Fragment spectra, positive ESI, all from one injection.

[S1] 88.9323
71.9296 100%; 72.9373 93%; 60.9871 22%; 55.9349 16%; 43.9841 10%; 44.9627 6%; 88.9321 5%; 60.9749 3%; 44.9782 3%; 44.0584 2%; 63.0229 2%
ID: Likely inorganic or metal-containing ion.

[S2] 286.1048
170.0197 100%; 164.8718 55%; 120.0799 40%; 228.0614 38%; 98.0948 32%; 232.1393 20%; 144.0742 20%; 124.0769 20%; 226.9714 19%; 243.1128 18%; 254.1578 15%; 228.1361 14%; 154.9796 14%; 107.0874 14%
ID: Best ion formula, uncertain: C14H17NNaO4+. A better scan would help confirm this.

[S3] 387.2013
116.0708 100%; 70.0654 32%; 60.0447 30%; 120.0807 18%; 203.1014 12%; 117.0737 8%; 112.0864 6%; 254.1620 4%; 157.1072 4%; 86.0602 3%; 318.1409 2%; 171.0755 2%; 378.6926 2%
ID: By mass alone: 120.0807 C8H10N+, 116.0708 C5H10NO2+, 112.0864 C5H10N3+, 70.0654 C4H8N+, 60.0447 C2H6NO+. Possible markers: 120.0807 (phenylalanine immonium), 70.0654 (proline immonium).

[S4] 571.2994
571.2971 100% [C27H39N8O6+ precursor]; 543.3027 44% [C26H39N8O5+ loss of CO]; 424.2317 5%; 544.3051 4%; 526.2786 3% [C26H36N7O5+ loss of CH3NO]; 112.0869 2% [C5H10N3+]; 157.1075 2% [C6H13N4O+]; 415.1945 2%; 237.1328 1%; 388.2030 1%; 525.2912 1%; 169.1057 1%; 407.1985 1%; 387.1968 1%
ID: Best ion formula, uncertain: C27H39N8O6+.
Ranked candidates for C27H38N8O6 [M+H]+: N=C(N)NCCCC1NC(=O)C2CCCN2C(=O)CNC(=O)C2CC(O)CN2C(=O)C(Cc2ccccc2)NC1=O (in silico) (5%) | N=C(N)NCCCC1NC(=O)C2CCCN2C(=O)C(Cc2ccc(O)cc2)NC(=O)CNC(=O)C2CCCN2C1=O (in silico) (5%) | something else (90%)

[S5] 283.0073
223.9695 100% [C9H7BrNO+ loss of C2H5NO]; 265.9800 41% [C11H9BrNO2+ loss of NH3]; 143.0732 20% [C10H9N+•]; 117.0573 17% [C8H7N+•]; 187.0629 6%; 237.0002 5%; 209.9887 4%; 158.0830 4%; 195.9740 4%; 224.9728 3%; 131.0717 3%; 169.0515 3%; 130.0662 2%; 142.0648 2%
ID: Tentatively 5-Bromo-tryptophan, NC(Cc1c[nH]c2ccc(Br)cc12)C(=O)O or a related isomer (C11H11BrN2O2, [M+H]+).
Ranked candidates for C11H11BrN2O2 [M+H]+: 5-Bromo-tryptophan, NC(Cc1c[nH]c2ccc(Br)cc12)C(=O)O (22%) | 2-amino-3-(6-bromo-1H-indol-3-yl)propanoic acid, NC(Cc1c[nH]c2cc(Br)ccc12)C(=O)O (18%) | something else (60%)

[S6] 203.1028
116.0708 100% [C5H10NO2+ loss of C3H5NO2]; 60.0449 86% [C2H6NO+]; 70.0653 62% [C4H8N+]; 94.9806 5%; 114.9830 3%; 43.0181 3%; 143.8572 3%; 157.0742 2%; 84.9595 2%; 145.0623 2%; 108.9850 2%
ID: Likely Ser-Pro, NC(CO)C(=O)N1CCCC1C(=O)O or a close isomer (C8H14N2O4, [M+H]+).
Ranked candidates for C8H14N2O4 [M+H]+: Ser-Pro, NC(CO)C(=O)N1CCCC1C(=O)O (71%) | something else (29%)

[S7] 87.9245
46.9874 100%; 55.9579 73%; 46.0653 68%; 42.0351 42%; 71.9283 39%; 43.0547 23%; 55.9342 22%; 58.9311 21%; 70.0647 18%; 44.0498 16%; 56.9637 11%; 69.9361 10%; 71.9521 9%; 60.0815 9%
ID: Unknown.

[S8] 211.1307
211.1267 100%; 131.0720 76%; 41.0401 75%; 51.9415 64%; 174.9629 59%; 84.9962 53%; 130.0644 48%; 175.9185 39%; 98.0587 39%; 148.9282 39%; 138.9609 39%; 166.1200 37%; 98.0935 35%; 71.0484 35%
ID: Unassigned.

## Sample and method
Organism: Homo sapiens
Instrument: 6545 Q-TOF LC/MS
Dataset: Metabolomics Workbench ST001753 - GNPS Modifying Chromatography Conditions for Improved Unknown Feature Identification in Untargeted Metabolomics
